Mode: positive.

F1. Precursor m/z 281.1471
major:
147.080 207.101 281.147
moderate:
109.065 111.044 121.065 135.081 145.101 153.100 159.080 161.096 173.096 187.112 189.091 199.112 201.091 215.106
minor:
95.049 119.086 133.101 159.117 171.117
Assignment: Not annotated. Retention time: 74 s.

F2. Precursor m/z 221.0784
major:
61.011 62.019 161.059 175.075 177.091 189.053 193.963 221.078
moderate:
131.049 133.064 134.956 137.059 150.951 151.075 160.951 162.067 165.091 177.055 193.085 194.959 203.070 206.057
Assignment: Not annotated. Retention time: 76 s.

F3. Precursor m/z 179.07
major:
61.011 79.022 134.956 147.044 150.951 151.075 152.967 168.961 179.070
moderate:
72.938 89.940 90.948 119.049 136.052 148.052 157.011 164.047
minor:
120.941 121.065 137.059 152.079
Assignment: Unknown. Retention time: 76 s.

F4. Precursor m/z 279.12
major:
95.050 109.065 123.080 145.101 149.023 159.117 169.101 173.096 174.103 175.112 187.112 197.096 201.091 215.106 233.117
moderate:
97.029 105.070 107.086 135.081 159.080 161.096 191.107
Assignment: By mass alone: 107.086 C8H11+, 105.070 C8H9+. Retention time: 77 s.

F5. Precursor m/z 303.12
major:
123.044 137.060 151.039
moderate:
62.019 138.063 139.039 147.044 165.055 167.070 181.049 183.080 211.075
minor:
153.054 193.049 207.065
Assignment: Not annotated. Retention time: 77 s.

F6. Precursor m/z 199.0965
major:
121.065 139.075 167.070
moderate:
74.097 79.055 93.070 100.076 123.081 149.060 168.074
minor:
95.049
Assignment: By mass alone: 93.070 C7H9+, 79.055 C6H7+. Retention time: 78 s.

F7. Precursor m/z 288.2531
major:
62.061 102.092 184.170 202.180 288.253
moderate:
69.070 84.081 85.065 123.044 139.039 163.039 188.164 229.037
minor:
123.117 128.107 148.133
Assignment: By mass alone: 84.081 C5H10N+, 69.070 C5H9+, 62.061 C2H8NO+. Retention time: 78 s.

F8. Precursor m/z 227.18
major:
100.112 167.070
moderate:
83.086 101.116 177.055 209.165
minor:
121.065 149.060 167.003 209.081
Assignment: By mass alone: 83.086 C6H11+. Retention time: 79 s.

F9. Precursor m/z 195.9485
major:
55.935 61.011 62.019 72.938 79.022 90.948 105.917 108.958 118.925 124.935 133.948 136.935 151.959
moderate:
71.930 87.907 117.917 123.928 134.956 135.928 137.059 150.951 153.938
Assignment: Reads as inorganic or metal-containing ion. (p = 0.80). Retention time: 79 s.

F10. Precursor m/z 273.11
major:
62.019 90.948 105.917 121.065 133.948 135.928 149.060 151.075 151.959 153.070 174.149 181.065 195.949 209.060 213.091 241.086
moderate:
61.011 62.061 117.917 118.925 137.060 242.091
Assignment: By mass alone: 62.061 C2H8NO+. Retention time: 80 s.

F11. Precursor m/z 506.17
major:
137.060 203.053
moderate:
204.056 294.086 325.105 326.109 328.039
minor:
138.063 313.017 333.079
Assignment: Tentatively Hovetrichoside A, COc1cc(C(CO)C(OC2OC(CO)C(O)C(O)C2O)c2ccc(O)c(OC)c2)ccc1O or a related isomer (C23H30O11, [M+Na]+). Class: Stilbenes. The selected precursor is its M+1 isotope peak. (p = 0.55). Retention time: 81 s.

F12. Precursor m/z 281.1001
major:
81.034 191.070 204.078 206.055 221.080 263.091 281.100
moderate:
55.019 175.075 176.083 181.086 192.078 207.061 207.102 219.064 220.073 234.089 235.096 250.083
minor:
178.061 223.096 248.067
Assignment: By mass alone: 55.019 C3H3O+. Retention time: 82 s.

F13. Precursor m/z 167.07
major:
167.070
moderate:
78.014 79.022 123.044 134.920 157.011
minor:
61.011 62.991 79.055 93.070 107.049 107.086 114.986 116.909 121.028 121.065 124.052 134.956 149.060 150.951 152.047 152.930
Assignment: By mass alone: 107.086 C8H11+, 93.070 C7H9+, 79.055 C6H7+. Retention time: 83 s.

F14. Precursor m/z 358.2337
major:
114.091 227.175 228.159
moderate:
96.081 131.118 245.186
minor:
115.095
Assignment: By mass alone: 96.081 C6H10N+. Retention time: 84 s.

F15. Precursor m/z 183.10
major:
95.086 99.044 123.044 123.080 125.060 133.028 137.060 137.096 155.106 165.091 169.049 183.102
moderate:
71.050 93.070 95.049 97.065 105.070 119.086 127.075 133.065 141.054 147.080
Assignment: By mass alone: 105.070 C8H9+, 95.086 C7H11+, 93.070 C7H9+. Retention time: 85 s.

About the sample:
Organism: Euphorbiaceae
Mass spectrometer: Q-Exactive Plus
Preparation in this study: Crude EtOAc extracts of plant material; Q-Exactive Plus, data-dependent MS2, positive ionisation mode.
Setting: New Caledonia
Extract: ethyl acetate
Method: Q-Exactive Plus, ddMS2, positive mode
Material: plant crude extract
Title: New Caledonian Euphorbiaceae part1
MassIVE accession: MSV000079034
